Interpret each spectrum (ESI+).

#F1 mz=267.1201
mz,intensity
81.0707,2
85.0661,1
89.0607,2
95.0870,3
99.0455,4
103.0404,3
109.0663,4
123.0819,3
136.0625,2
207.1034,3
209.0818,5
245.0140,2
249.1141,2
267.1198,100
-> Best ion formula, uncertain: C12H20NaO5+. This scan alone may not settle the call. It comes off at 69 s.

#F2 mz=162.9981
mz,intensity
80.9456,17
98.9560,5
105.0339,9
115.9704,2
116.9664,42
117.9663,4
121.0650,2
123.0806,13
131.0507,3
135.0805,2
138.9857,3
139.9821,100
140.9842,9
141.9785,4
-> Reads as inorganic or metal-containing ion. It comes off at 71 s.

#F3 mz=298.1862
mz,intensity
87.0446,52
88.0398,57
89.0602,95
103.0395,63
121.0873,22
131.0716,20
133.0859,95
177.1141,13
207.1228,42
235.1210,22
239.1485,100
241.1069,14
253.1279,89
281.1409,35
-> Best ion formula, uncertain: C12H28NO7+. It comes off at 72 s.
Annotated peaks: 253.1279 C10H21O7+ (loss of C2H7N) | 239.1485 C10H23O6+ (loss of C2H5NO) | 207.1228 C9H19O5+ (loss of C3H9NO2) | 177.1141 C11H15NO+• | 103.0395 C4H7O3+ | 89.0602 C4H9O2+ | 87.0446 C4H7O2+

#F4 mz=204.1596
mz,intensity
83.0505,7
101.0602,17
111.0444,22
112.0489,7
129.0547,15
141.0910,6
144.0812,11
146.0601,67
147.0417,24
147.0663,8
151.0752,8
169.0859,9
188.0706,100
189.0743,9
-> Best ion formula, uncertain: C10H22NO3+. This scan alone may not settle the call. Some main peaks are unassigned, so the spectrum may be mixed. It comes off at 72 s.

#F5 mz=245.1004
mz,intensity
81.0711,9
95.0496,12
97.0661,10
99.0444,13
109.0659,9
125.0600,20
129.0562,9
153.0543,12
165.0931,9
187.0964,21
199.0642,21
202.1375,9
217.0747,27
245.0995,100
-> Best ion formula, uncertain: C9H18NaO6+. Another ion of the same compound would help confirm this. It comes off at 73 s.

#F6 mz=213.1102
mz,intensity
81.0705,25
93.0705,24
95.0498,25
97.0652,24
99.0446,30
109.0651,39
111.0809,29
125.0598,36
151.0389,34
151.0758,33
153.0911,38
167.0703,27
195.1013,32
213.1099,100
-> Best ion formula, uncertain: C9H18NaO4+. This spectrum alone may not be enough to confirm it. It comes off at 72 s.

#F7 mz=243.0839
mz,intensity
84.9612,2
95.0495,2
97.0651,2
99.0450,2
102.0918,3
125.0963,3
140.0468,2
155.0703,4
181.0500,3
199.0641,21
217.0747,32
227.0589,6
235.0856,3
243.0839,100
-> The ion is C9H16NaO6+. Another ion of the same compound would help confirm this. It comes off at 62 s.

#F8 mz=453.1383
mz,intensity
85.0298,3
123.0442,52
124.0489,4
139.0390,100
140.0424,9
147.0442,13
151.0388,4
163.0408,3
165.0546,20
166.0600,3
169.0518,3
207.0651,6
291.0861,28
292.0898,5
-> Tentatively Catechin 7-O-glucopyranoside, OCC1OC(Oc2cc(O)c3c(c2)OC(c2ccc(O)c(O)c2)C(O)C3)C(O)C(O)C1O or a related isomer (C21H24O11, [M+H]+). Likely class: Flavonoids. It comes off at 59 s.
Ranked candidates for C21H24O11 [M+H]+: 0.50 Catechin 7-O-glucopyranoside, OCC1OC(Oc2cc(O)c3c(c2)OC(c2ccc(O)c(O)c2)C(O)C3)C(O)C(O)C1O | 0.17 Catechin-5-O-glucoside, OCC1OC(Oc2cc(O)cc3c2CC(O)C(c2ccc(O)c(O)c2)O3)C(O)C(O)C1O | 0.07 Catechin 4'-O-glucopyranoside, OCC1OC(Oc2ccc(C3Oc4cc(O)cc(O)c4CC3O)cc2O)C(O)C(O)C1O | 0.05 Catechin 3'-glucoside, OCC1OC(Oc2cc(C3Oc4cc(O)cc(O)c4CC3O)ccc2O)C(O)C(O)C1O | 0.21 other
Annotated peaks: 291.0861 C15H15O6+ | 207.0651 C11H11O4+ | 165.0546 C9H9O3+ | 147.0442 C9H7O2+ | 139.0390 C7H7O3+ | 123.0442 C7H7O2+

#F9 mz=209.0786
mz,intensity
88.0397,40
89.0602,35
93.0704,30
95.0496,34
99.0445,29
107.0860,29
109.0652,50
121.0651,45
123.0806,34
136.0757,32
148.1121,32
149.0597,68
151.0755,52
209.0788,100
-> Best ion formula, uncertain: C9H14NaO4+. This scan alone may not settle the call. It comes off at 70 s.

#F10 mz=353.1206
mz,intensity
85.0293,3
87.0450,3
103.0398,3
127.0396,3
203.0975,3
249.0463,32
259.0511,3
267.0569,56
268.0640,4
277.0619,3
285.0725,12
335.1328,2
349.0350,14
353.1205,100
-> Best ion formula, uncertain: C15H22NaO8+. This scan alone may not settle the call. It comes off at 66 s.

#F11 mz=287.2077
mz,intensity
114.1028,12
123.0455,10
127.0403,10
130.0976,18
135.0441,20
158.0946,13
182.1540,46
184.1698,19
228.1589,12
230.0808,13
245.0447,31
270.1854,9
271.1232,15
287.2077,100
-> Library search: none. No confident formula. Small ions: 130.0976 C5H12N3O+, 114.1028 C5H12N3+. It comes off at 70 s.

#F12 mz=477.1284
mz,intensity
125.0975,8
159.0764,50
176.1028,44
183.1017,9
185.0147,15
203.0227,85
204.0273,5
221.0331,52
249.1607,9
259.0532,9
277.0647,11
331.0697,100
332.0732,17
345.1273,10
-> Reads as metal adduct ion. It comes off at 59 s.

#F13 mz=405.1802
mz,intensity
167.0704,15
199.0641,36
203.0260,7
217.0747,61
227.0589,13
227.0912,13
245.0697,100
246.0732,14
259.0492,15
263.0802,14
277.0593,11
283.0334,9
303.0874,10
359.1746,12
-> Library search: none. Candidate ion formulas, none certain: C16H29N4O6S+ (90% of fragment height). Losses from the precursor: CH2O2 to 359.1746. It comes off at 61 s.

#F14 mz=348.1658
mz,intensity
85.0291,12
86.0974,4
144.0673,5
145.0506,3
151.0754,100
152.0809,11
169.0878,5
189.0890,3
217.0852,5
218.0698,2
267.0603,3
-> Tentatively COc1cc(CCO)ccc1OC1OC(CO)C(O)C(O)C1O or a related isomer (C15H22O8, [M+NH4]+). This scan alone may not settle the call. It comes off at 64 s.
Annotated peaks: 217.0852 C13H13O3+ | 151.0754 C9H11O2+ | 85.0291 C4H5O2+

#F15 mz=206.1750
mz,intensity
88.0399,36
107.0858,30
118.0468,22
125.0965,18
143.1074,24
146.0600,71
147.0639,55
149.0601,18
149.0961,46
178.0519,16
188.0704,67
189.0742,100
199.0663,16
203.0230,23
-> Best ion formula, uncertain: C10H24NO3+. Some main peaks are unassigned, so the spectrum may be mixed. It comes off at 60 s.

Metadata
Listed for the study as a whole: Homo sapiens, environmental samples
Mass spectrometer: Orbitrap (Q-Exactive)
Preparation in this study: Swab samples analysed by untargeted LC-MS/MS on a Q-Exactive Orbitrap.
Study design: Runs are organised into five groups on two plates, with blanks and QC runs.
Material: swab
